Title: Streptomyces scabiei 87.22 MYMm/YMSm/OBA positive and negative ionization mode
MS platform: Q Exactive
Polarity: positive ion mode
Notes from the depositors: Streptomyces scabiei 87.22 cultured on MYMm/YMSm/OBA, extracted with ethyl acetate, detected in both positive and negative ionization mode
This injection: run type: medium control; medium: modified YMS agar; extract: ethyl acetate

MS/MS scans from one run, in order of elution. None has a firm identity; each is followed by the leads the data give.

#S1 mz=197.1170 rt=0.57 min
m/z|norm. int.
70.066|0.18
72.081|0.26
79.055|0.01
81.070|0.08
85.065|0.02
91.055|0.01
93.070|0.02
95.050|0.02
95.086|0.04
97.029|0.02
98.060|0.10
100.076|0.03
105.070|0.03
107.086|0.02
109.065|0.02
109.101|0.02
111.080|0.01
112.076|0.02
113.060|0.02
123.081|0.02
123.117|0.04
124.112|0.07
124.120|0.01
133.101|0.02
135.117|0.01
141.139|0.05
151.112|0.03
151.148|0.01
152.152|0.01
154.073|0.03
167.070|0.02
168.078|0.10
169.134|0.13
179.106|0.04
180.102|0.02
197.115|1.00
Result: Neutral losses: H2O to 179.106, C2H2O3 to 123.117. By mass alone: 151.112 C10H15O+, 133.101 C10H13+, 124.112 C8H14N+, 123.117 C9H15+, 123.081 C8H11O+, 113.060 C6H9O2+, 111.080 C7H11O+, 109.101 C8H13+, 109.065 C7H9O+, 107.086 C8H11+, 105.070 C8H9+, 97.029 C5H5O2+, 95.086 C7H11+, 95.050 C6H7O+, 93.070 C7H9+, 85.065 C5H9O+, 81.070 C6H9+.

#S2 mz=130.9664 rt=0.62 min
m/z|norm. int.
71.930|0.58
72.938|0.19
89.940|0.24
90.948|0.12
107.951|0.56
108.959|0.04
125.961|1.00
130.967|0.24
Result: Reads as inorganic or metal-containing ion. (p = 0.80)

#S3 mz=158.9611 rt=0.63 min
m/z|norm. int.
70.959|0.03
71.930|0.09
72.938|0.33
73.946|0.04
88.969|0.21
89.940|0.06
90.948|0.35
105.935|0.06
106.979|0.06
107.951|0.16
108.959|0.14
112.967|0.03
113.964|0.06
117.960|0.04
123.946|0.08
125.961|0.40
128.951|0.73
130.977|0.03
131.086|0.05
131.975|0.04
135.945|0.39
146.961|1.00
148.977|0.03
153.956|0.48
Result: Reads as inorganic or metal-containing ion. (p = 0.80)

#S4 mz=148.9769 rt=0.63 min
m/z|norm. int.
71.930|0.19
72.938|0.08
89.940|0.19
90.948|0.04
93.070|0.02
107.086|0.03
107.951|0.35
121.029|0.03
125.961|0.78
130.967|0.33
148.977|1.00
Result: Reads as inorganic or metal-containing ion. (p = 0.80)

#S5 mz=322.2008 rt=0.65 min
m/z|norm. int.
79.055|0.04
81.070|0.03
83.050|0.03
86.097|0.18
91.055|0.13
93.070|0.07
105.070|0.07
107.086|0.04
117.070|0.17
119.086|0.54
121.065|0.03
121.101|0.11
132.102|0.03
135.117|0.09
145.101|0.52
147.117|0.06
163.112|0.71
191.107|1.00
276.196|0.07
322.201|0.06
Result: Likely CFA-L-isoleucine, CCC1C=C(C(=O)NC(C(=O)O)C(C)CC)C2CCC(=O)C2C1 or a close isomer (C18H27NO4, [M+H]+). (p = 0.71).
Peak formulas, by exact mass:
- 322.201: precursor
- 276.196: C17H26NO2+ (loss of CH2O2)
- 191.107: C12H15O2+
- 163.112: C11H15O+
- 147.117: C11H15+
- 145.101: C11H13+
- 135.117: C10H15+
- 121.101: C9H13+
- 119.086: C9H11+
- 117.070: C9H9+
- 107.086: C8H11+
- 105.070: C8H9+
- 93.070: C7H9+
- 91.055: C7H7+
- 86.097: C5H12N+
Candidates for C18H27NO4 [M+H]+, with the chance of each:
- CFA-L-isoleucine, CCC1C=C(C(=O)NC(C(=O)O)C(C)CC)C2CCC(=O)C2C1: 0.44
- not listed: 0.56

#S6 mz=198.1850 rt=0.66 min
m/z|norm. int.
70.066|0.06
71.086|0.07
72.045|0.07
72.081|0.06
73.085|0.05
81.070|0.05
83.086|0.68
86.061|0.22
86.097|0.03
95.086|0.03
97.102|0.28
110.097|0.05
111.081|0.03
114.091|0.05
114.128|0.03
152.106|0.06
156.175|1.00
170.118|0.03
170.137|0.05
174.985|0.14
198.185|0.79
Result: Ion C12H24NO+, likely [M+H]+ of C12H23NO; structure open. (p = 0.84).
Peak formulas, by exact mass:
- 198.185: precursor
- 156.175: C10H22N+ (loss of C2H2O)
- 114.091: C6H12NO+ (loss of C6H12)
- 110.097: C7H12N+ (loss of C5H12O)
- 97.102: C7H13+
- 86.061: C4H8NO+
- 83.086: C6H11+
- 81.070: C6H9+
- 72.081: C4H10N+
- 72.045: C3H6NO+
- 71.086: C5H11+
- 70.066: C4H8N+

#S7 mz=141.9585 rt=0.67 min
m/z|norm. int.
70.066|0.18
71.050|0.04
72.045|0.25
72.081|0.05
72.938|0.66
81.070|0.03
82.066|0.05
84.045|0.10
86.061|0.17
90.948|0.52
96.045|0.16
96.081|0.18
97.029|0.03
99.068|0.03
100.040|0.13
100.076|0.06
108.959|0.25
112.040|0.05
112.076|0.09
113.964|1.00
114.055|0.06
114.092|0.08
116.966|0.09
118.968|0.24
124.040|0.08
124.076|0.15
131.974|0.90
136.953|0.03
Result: Reads as inorganic or metal-containing ion. (p = 0.80)

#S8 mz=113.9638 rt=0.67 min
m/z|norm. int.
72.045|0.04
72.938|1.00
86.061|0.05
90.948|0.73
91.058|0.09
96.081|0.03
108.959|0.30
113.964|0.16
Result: Probably not a sample metabolite as such: iron adduct ion, FeC2H4NO+. (p = 0.97)

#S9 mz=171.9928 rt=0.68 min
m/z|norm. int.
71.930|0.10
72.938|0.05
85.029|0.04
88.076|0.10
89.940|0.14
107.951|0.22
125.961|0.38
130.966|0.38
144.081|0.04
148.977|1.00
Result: Reads as inorganic or metal-containing ion. (p = 0.80)

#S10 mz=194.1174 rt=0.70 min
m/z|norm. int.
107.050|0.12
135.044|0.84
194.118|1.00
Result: Tentatively (4-carboxyphenyl)methyl-trimethylazanium, C[N+](C)(C)Cc1ccc(C(=O)O)cc1 or a related isomer (C11H16NO2, [M]+). (p = 0.52).
Peak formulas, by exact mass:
- 194.118: precursor
- 135.044: C8H7O2+ (loss of C3H9N)
- 107.050: C7H7O+ (loss of C4H9NO)
Candidates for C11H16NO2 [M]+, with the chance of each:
- (4-carboxyphenyl)methyl-trimethylazanium, C[N+](C)(C)Cc1ccc(C(=O)O)cc1: 0.34
- (3-carboxyphenyl)methyl-trimethylazanium, C[N+](C)(C)Cc1cccc(C(=O)O)c1: 0.06
- not listed: 0.60

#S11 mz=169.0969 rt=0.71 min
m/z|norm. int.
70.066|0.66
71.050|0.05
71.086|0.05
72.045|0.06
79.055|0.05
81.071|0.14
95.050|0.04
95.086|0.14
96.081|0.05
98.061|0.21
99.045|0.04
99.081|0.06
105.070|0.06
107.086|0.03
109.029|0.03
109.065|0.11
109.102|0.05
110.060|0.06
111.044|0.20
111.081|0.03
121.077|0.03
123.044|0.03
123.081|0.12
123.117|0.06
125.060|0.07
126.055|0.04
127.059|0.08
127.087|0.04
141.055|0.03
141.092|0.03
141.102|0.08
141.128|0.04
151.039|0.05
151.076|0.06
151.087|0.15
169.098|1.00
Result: Tentatively Cyclo(-Ala-Pro), CC1N=C(O)C2CCCN2C1=O or a related isomer (C8H12N2O2, [M+H]+). (p = 0.51).
Peak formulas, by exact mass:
- 169.098: precursor
- 151.087: C8H11N2O+ (loss of H2O)
- 141.102: C7H13N2O+ (loss of CO)
- 127.087: C6H11N2O+ (loss of C2H2O)
- 126.055: C6H8NO2+ (loss of C2H5N)
- 125.060: C7H9O2+ (loss of CH4N2)
- 111.081: C7H11O+ (loss of CH2N2O)
- 111.044: C6H7O2+ (loss of C2H6N2)
- 110.060: C6H8NO+ (loss of C2H5NO)
- 109.065: C7H9O+ (loss of CH4N2O)
- 109.029: C6H5O2+ (loss of C2H8N2)
- 99.081: C6H11O+ (loss of C2H2N2O)
- 99.045: C5H7O2+ (loss of C3H6N2)
- 98.061: C5H8NO+ (loss of C3H5NO)
- 96.081: C6H10N+ (loss of C2H3NO2)
- 95.086: C7H11+ (loss of CH2N2O2)
- 95.050: C6H7O+ (loss of C2H6N2O)
- 81.071: C6H9+ (loss of C2H4N2O2)
- 79.055: C6H7+ (loss of C2H6N2O2)
- 72.045: C3H6NO+ (loss of C5H7NO)
- 71.086: C5H11+ (loss of C3H2N2O2)
- 71.050: C4H7O+ (loss of C4H6N2O)
- 70.066: C4H8N+ (loss of C4H5NO2)
Candidates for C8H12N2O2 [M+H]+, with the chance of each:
- Cyclo(-Ala-Pro), CC1N=C(O)C2CCCN2C1=O: 0.36
- not listed: 0.64

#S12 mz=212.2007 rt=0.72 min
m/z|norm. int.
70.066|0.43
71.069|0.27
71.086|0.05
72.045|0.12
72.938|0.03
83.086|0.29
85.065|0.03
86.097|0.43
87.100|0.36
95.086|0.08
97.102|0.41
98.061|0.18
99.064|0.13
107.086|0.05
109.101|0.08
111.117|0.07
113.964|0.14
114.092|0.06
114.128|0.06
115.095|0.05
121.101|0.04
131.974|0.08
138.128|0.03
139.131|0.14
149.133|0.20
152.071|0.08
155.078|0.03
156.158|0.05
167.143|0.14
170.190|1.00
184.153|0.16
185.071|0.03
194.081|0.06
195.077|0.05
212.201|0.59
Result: Ion C13H26NO+, likely [M+H]+ of C13H25NO; structure open. (p = 0.79).
Peak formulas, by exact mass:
- 212.201: precursor
- 170.190: C11H24N+ (loss of C2H2O)
- 167.143: C11H19O+ (loss of C2H7N)
- 149.133: C11H17+ (loss of C2H9NO)
- 114.128: C7H16N+ (loss of C6H10O)
- 114.092: C6H12NO+ (loss of C7H14)
- 111.117: C8H15+
- 109.101: C8H13+
- 107.086: C8H11+
- 98.061: C5H8NO+
- 97.102: C7H13+
- 95.086: C7H11+
- 86.097: C5H12N+
- 83.086: C6H11+
- 72.045: C3H6NO+
- 71.086: C5H11+
- 70.066: C4H8N+

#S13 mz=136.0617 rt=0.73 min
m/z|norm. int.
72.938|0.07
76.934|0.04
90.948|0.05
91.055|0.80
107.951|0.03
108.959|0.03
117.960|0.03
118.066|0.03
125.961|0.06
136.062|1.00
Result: Tentative composition C5H6N5+.

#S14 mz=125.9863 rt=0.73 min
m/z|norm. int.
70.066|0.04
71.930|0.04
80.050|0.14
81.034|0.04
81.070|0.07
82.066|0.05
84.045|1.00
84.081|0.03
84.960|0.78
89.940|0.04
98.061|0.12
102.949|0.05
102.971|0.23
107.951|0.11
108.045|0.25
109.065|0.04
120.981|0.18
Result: Probably not a sample metabolite as such: calcium adduct ion, CaC3H4NO2+. (p = 0.65)

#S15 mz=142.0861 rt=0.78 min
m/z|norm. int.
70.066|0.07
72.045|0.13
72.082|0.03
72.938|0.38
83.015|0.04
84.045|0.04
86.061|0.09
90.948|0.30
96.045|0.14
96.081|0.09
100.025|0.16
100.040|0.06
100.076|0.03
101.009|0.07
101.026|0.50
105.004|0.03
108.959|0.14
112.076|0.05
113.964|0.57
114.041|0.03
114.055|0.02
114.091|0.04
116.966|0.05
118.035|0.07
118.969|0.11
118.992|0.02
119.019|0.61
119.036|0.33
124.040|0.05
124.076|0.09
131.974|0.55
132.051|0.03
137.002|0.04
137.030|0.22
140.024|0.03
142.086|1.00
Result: Tentative composition C7H12NO2+. This scan alone may not settle the call. Much of the strong signal is not assigned to this ion.
